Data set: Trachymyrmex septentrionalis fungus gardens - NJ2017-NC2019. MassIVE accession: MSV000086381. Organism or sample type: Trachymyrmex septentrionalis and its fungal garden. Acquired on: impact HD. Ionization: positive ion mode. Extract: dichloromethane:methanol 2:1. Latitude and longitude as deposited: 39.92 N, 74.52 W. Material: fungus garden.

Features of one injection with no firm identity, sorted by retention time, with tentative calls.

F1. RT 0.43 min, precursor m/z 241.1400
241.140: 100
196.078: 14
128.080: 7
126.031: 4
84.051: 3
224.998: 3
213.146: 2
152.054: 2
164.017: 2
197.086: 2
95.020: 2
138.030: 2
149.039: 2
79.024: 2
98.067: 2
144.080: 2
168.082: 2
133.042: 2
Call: Mass differences fit CO to 213.146. Fragments with one fitting formula: 138.030 C5H4N3O2+. No confident formula. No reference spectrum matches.

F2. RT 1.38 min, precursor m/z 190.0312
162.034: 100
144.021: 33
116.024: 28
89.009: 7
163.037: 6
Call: Probably not a sample metabolite as such: calcium adduct ion, CaC6H13NOCl+.

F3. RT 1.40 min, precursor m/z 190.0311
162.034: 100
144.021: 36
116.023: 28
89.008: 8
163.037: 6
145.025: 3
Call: Probably not a sample metabolite as such: calcium adduct ion, CaC6H13NOCl+.

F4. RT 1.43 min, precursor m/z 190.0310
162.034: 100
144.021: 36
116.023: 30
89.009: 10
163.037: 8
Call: Probably not a sample metabolite as such: calcium adduct ion, CaC6H13NOCl+.

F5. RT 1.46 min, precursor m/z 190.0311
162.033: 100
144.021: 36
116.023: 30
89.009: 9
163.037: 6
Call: Probably not a sample metabolite as such: calcium adduct ion, CaC6H13NOCl+.

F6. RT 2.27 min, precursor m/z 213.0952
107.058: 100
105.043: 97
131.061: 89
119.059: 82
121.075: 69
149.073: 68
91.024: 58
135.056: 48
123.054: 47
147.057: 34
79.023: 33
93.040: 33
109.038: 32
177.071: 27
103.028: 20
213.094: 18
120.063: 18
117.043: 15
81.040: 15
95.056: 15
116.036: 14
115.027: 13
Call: No confident formula. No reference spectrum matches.

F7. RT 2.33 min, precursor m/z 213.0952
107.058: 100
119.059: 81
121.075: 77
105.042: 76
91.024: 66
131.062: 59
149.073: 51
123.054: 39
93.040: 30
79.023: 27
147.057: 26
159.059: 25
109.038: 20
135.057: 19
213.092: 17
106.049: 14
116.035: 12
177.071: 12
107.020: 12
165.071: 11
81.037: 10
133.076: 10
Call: No confident formula. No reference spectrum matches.

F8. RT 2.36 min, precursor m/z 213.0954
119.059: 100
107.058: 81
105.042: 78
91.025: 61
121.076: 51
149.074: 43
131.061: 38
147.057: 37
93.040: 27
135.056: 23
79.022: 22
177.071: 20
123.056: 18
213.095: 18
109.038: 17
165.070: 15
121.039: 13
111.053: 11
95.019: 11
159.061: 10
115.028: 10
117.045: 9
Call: No confident formula. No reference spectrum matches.

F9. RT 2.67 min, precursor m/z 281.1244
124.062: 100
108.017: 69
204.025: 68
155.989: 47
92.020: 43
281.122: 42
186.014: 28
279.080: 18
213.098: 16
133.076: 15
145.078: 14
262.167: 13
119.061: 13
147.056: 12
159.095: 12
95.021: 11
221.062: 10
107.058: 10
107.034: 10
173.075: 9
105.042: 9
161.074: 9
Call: Fragments with one fitting formula: 107.034 C3H7O4+. No confident formula. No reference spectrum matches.

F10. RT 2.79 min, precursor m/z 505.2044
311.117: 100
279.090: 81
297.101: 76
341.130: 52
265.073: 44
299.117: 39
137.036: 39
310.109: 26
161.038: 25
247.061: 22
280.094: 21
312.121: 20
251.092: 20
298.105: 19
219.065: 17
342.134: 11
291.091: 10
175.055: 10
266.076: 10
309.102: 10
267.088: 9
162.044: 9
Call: Likely metal adduct ion.

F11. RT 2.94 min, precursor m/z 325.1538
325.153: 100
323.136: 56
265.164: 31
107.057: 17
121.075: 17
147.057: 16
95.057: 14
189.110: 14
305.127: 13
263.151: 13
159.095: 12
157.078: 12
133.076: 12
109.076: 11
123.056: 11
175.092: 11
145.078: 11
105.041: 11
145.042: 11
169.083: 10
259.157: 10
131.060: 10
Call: Fragments with one fitting formula: 131.060 C8H7N2+, 123.056 C6H7N2O+, 109.076 C6H9N2+. No confident formula. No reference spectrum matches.

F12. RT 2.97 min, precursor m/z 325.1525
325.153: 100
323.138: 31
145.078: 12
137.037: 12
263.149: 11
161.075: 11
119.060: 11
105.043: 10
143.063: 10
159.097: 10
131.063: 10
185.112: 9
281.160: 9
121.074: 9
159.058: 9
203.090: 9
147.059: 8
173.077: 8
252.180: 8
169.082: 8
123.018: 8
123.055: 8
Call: Fragments with one fitting formula: 123.055 C6H7N2O+. No confident formula. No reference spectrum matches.

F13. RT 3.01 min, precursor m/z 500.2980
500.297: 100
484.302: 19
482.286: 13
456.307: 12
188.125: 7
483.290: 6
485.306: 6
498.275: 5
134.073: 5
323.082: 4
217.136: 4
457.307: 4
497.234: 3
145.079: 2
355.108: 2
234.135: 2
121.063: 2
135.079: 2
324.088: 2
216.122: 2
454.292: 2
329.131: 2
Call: Mass differences fit H2O to 482.286, CO2 to 456.307. Ranked ion formulas (unconfirmed): C24H42N3O8+ 0.29. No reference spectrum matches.

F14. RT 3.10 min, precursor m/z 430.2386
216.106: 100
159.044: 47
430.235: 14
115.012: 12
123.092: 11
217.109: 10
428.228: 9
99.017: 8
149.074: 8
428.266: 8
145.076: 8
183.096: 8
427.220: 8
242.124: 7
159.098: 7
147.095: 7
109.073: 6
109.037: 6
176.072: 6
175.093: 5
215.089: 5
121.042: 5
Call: Fragments with one fitting formula: 123.092 C7H11N2+. No confident formula. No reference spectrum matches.

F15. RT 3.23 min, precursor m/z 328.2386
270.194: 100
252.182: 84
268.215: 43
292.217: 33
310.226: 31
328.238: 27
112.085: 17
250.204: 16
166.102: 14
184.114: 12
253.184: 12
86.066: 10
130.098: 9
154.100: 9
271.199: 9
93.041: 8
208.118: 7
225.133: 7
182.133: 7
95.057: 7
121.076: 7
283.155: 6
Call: Mass differences fit 2 H2O to 292.217. Fragments with one fitting formula: 121.076 C7H9N2+. No confident formula. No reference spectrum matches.

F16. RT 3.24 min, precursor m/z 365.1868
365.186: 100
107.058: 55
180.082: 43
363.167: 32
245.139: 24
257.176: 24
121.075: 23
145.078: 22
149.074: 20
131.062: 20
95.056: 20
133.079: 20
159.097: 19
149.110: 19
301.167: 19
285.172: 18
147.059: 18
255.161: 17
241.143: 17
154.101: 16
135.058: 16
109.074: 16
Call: C22H25N2O3+; most likely C22H24N2O3 as [M+H]+. No structure assigned.

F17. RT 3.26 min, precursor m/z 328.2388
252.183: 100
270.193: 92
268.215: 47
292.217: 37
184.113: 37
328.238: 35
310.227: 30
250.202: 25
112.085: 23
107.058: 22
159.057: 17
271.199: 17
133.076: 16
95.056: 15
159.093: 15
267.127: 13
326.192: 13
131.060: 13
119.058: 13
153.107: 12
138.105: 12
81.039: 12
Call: Mass differences fit H2O to 310.227, 2 H2O to 292.217. Fragments with one fitting formula: 131.060 C8H7N2+. No confident formula. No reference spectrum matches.

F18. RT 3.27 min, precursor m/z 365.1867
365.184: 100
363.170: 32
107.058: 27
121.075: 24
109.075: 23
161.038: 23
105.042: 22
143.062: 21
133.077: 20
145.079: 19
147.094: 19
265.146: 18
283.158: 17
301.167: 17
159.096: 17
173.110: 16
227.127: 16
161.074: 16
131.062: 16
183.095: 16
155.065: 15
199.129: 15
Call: C22H25N2O3+; most likely C22H24N2O3 as [M+H]+. No structure assigned.

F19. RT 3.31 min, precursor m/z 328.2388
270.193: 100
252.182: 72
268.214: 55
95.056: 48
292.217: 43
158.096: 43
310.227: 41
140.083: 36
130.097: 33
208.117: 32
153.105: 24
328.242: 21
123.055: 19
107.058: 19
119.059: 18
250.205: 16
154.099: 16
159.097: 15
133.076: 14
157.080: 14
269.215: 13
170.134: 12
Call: Mass differences fit H2O to 310.227, 2 H2O to 292.217. Fragments with one fitting formula: 158.096 C11H12N+, 130.097 C5H12N3O+. No confident formula. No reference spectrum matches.

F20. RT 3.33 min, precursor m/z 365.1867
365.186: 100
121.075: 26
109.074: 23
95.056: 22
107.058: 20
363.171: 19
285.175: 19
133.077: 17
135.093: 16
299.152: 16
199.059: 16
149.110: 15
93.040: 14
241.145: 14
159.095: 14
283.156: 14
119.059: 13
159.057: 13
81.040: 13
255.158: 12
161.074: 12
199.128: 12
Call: C22H25N2O3+; most likely C22H24N2O3 as [M+H]+. No structure assigned.

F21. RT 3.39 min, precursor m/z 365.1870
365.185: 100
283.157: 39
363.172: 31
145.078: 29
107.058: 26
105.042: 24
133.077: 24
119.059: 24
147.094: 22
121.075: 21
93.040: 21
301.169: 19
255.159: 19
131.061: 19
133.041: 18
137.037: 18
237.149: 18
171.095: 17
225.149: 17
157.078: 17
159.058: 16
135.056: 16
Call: Best ion formula, uncertain: C22H25N2O3+.

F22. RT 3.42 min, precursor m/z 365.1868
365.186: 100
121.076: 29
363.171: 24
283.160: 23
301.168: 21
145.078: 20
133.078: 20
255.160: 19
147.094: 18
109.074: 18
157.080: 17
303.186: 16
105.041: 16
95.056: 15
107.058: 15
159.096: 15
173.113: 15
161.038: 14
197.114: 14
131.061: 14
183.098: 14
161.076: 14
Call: Best ion formula, uncertain: C22H25N2O3+.
